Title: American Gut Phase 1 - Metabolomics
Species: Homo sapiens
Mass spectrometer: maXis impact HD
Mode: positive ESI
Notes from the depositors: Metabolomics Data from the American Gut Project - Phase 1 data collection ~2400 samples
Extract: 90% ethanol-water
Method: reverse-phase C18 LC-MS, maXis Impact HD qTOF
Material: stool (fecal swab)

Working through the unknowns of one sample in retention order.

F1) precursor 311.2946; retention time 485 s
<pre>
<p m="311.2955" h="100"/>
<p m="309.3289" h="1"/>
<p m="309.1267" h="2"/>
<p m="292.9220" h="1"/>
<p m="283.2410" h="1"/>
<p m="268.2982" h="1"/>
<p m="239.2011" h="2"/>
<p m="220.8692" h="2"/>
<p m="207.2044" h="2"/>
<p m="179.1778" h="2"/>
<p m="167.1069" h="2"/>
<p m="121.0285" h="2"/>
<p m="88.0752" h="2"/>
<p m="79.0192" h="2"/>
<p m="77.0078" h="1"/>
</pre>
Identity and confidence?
Tentative composition C20H39O2+.

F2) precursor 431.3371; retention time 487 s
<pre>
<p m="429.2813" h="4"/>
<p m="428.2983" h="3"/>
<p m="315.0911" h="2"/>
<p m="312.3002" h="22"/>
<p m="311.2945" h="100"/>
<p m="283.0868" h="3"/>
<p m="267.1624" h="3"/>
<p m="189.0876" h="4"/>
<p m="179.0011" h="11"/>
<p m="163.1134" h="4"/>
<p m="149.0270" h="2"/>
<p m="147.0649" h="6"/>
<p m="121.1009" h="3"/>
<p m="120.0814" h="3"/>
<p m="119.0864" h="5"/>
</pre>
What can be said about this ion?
Tentative composition C24H47O6+. A better scan would help confirm this. Estimated probability 0.87.

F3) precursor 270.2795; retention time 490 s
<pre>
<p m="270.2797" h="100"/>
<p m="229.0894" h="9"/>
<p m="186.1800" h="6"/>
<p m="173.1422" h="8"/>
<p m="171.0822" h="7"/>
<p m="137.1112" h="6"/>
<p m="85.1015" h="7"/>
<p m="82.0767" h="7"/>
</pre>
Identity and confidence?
Composition C17H36NO+; not identified further. A better scan would help confirm this.

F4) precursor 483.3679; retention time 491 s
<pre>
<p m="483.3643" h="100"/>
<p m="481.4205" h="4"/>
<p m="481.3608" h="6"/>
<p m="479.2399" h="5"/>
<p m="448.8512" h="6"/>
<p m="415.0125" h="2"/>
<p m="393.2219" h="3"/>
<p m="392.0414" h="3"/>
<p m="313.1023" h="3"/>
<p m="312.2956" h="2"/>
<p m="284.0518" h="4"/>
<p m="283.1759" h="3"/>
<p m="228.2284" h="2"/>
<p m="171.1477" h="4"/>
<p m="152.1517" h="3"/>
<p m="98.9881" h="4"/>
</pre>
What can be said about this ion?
Tentative composition C26H52NaO6+. This ion alone may not settle the call.

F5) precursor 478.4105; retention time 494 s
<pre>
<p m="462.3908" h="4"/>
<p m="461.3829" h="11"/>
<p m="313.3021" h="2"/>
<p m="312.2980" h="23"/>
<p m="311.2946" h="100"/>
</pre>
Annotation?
Mass differences fit NH3 to 461.3829. Composition C26H56NO6+; not identified further. Some main peaks are unassigned, so the spectrum may be mixed.

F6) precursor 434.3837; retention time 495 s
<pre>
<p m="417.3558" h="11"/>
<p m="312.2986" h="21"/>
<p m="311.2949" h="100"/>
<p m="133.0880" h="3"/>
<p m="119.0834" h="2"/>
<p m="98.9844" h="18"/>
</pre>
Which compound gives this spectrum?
Mass differences fit NH3 to 417.3558. Composition C24H52NO5+; not identified further. Some main peaks are unassigned, so the spectrum may be mixed.

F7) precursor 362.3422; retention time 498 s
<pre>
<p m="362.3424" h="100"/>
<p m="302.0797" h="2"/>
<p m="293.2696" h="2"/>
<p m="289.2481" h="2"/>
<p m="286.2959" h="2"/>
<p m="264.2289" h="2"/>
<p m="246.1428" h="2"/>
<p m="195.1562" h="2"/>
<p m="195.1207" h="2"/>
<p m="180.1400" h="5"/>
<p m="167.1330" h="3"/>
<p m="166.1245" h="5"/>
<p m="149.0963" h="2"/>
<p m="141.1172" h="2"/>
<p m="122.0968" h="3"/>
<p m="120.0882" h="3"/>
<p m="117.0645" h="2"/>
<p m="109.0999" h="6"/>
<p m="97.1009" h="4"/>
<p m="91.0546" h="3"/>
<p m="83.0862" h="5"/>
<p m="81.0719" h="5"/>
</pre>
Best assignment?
Peaks explained: 97.1009 C7H13+, 83.0862 C6H11+. Tentative composition C24H44NO+.

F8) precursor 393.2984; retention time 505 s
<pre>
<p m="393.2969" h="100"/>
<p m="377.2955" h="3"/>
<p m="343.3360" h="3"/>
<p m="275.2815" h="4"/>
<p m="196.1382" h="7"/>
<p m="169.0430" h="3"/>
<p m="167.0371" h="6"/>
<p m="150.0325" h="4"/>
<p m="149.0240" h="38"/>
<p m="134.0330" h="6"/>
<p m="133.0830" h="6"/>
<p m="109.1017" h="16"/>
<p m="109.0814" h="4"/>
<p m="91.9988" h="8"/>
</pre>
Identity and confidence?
Tentative composition C24H41O4+. A better scan would help confirm this. Estimated probability 0.70.
Structure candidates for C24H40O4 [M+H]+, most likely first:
Muqubilin, CC(=CCCC1(C)CCC(C(C)C(=O)O)OO1)CCC1=C(C)CCCC1(C)C (0.23)
C=C1CCCC2C1(C)CCC(C)C2(C)CCC1(C)CCC(C(C)C(=O)O)OO1 (0.10)
diacarperoxide D, CC1=C(CCC2(C)CCC(C(C)C(=O)O)OO2)C2(C)CCCC(C)(C)C2CC1 (0.03)
other (0.64)

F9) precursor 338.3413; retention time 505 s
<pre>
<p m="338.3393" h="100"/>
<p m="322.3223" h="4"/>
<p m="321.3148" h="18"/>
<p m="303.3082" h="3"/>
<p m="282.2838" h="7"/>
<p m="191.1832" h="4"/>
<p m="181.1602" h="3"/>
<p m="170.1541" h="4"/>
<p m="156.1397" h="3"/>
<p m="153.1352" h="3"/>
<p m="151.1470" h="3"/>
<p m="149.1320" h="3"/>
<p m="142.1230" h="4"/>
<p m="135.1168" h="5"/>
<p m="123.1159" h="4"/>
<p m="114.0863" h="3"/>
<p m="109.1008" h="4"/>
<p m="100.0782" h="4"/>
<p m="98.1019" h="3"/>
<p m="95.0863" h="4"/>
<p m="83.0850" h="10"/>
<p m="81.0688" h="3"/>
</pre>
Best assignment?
Mass differences fit NH3 to 321.3148. Assigned ions: 321.3148 C22H41O+, 83.0850 C6H11+. A weak lead: FA 22:1 amide, C22H43NO, [M+H]+. Estimated probability 0.50.

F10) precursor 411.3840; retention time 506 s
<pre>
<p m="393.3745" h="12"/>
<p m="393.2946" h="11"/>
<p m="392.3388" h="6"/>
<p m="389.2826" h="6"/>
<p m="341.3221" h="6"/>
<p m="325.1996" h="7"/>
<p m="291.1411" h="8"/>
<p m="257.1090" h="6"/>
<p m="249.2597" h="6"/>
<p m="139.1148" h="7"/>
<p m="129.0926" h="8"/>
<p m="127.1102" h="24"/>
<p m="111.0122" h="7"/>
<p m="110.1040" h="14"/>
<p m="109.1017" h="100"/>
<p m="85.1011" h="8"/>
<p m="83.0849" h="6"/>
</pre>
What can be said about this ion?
Mass differences fit H2O to 393.3745. Ion C26H51O3+, likely [M+H]+ of C26H50O3; structure open. A better scan would help confirm this. Estimated probability 0.72.

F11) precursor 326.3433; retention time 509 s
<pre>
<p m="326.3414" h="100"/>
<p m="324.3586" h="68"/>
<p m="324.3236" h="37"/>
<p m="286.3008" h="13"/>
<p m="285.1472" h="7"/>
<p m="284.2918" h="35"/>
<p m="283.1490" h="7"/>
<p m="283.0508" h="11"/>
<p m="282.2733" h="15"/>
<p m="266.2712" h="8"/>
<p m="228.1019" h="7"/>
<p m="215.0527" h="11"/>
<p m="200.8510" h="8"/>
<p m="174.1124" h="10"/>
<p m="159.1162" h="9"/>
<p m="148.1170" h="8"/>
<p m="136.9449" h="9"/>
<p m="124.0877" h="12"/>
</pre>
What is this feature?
Tentative composition C21H44NO+. A better scan would help confirm this.

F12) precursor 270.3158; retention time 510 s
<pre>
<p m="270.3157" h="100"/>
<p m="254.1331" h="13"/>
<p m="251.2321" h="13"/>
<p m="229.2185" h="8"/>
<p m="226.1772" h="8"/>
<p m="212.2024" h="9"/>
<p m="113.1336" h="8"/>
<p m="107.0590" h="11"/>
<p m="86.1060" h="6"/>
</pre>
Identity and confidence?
Tentative composition C18H40N+.

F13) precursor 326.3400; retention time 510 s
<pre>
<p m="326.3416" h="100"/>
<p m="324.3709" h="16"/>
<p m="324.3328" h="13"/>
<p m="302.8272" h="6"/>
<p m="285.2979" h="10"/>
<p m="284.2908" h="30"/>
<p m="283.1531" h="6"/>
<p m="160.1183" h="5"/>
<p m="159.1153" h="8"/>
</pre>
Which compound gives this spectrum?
Tentative composition C21H44NO+. A better scan would help confirm this.

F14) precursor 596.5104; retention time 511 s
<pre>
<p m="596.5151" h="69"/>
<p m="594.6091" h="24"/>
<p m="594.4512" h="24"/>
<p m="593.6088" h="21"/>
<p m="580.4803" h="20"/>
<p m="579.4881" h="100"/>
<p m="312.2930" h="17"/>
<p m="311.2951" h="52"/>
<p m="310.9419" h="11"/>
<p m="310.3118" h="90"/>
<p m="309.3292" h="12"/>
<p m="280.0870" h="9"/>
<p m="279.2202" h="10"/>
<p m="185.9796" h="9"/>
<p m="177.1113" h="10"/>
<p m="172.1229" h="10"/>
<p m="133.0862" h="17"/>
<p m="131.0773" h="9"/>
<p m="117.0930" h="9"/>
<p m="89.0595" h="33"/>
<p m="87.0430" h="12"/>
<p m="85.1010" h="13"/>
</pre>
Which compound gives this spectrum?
By mass alone: 89.0595 C4H9O2+, 87.0430 C4H7O2+, 85.1010 C6H13+. No formula scored well. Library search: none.

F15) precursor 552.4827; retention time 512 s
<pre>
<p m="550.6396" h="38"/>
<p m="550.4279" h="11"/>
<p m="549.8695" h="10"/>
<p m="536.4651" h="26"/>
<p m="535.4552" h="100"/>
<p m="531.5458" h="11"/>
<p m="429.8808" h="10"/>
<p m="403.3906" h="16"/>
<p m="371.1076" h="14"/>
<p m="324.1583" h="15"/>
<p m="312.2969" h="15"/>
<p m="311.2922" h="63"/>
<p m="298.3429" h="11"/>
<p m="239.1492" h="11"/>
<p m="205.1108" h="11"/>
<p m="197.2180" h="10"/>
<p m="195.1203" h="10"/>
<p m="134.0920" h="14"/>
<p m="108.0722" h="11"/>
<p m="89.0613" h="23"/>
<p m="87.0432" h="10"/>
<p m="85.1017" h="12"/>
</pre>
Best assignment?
Mass differences fit NH3 to 535.4552. Tentative composition C30H66NO7+. A better scan would help confirm this.

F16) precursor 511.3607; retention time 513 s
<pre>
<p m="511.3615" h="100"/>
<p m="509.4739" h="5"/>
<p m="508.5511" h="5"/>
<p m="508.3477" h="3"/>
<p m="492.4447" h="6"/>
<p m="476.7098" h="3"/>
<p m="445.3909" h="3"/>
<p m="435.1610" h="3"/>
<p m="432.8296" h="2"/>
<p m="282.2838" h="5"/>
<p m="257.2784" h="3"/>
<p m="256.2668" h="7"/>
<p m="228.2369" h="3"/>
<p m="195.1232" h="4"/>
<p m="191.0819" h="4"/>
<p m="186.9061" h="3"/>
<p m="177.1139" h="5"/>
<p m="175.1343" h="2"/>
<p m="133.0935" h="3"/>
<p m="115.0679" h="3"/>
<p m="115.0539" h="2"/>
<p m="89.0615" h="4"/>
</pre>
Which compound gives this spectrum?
Tentative composition C27H52NaO7+. This ion alone may not settle the call.

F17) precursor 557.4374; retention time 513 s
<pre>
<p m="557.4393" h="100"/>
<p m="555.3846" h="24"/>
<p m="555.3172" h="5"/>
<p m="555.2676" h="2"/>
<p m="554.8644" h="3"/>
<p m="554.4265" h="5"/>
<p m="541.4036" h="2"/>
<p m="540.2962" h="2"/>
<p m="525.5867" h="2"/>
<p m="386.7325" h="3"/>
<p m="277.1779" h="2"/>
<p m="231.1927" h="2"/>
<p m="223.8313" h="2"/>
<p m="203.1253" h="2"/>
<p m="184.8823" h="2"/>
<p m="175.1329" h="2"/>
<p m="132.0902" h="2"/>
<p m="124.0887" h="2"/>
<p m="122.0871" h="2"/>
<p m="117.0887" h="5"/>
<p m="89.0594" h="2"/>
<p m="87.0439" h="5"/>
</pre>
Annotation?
Tentative composition C30H62NaO7+. This ion alone may not settle the call.

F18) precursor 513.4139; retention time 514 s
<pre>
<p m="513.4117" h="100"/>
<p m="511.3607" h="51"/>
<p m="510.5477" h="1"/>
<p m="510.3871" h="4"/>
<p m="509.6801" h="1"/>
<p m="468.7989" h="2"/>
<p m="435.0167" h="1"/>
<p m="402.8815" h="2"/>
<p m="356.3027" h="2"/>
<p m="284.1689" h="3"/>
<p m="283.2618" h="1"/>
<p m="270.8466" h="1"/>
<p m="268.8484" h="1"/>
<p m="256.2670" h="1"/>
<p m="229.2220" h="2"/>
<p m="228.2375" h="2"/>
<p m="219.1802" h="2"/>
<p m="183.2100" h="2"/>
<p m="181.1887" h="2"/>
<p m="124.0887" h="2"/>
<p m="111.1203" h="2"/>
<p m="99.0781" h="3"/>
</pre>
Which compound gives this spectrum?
Tentative composition C28H58NaO6+. This ion alone may not settle the call.

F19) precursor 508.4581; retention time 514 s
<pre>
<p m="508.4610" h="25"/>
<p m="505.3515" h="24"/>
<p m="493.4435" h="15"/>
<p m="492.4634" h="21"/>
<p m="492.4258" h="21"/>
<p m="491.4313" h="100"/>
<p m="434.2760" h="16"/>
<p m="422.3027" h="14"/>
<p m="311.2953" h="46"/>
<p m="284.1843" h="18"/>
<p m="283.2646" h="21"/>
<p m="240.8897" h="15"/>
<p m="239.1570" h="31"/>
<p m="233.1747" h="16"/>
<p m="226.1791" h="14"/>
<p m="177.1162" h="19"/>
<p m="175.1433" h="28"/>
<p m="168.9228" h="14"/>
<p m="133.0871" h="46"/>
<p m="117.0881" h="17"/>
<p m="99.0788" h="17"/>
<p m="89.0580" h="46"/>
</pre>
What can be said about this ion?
Mass differences fit NH3 to 491.4313. Composition C28H62NO6+; not identified further. A better scan would help confirm this. Some main peaks are unassigned, so the spectrum may be mixed.

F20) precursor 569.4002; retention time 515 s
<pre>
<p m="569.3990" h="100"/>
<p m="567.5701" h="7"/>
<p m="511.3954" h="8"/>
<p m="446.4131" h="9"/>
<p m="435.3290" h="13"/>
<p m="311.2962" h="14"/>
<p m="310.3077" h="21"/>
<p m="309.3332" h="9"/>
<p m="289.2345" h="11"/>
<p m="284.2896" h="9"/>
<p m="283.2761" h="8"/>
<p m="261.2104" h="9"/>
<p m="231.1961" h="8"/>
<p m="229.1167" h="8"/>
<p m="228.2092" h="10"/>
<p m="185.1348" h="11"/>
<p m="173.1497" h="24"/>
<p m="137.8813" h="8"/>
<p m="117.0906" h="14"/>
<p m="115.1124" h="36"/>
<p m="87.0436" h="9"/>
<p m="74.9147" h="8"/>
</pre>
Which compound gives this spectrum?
Tentative composition C30H58NaO8+. A better scan would help confirm this.

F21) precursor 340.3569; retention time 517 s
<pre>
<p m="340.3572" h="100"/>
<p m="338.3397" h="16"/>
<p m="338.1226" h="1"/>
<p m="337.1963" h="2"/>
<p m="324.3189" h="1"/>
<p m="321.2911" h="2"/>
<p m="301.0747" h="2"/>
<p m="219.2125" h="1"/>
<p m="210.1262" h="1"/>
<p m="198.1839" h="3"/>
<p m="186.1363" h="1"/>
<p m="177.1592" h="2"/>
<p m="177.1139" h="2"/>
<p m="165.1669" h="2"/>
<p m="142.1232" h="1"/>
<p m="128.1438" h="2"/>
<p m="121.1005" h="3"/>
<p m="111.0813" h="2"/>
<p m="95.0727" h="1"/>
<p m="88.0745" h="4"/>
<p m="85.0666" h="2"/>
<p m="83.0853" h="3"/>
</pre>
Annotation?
Tentative composition C22H46NO+. A better scan would help confirm this.

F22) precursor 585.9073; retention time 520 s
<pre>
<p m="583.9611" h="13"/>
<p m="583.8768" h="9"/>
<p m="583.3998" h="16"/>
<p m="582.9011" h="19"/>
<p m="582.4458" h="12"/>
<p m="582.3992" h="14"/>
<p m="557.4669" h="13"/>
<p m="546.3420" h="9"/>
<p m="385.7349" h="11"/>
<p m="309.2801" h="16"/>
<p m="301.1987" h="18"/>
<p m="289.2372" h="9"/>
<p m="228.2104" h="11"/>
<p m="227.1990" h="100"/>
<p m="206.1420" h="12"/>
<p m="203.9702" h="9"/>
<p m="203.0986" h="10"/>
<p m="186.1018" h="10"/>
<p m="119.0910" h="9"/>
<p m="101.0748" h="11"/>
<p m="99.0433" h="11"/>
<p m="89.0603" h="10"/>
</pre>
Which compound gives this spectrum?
By mass alone: 89.0603 C4H9O2+. No formula scored well. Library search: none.
